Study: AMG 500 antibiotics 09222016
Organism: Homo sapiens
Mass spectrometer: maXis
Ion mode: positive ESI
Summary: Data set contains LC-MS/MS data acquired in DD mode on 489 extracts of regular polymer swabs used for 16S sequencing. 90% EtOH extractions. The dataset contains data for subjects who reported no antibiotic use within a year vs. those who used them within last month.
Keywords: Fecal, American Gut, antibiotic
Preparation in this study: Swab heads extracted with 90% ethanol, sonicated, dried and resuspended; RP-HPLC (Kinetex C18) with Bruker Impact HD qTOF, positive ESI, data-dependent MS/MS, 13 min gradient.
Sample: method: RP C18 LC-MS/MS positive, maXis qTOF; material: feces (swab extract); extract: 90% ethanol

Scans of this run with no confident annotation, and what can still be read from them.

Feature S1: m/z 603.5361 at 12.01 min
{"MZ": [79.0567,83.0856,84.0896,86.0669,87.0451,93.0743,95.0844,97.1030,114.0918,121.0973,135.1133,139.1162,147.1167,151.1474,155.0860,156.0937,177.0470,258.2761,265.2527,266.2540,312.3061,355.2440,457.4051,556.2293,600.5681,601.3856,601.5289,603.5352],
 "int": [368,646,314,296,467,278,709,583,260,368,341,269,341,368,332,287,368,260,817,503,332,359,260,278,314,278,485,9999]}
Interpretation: C39H71O4+; most likely C39H72O5 as [M+H-H2O]+. No structure assigned.

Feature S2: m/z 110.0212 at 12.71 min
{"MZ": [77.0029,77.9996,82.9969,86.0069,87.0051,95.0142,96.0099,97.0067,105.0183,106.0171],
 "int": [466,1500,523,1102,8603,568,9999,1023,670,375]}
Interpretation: Probably not a sample metabolite as such: magnesium adduct ion, MgC2H4N3O+. A better scan would help confirm this.

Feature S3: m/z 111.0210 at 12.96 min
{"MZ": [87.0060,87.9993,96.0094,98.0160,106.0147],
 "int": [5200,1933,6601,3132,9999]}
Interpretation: Ion formula probably C2H8O3P+. Much of the strong signal is not assigned to this ion.
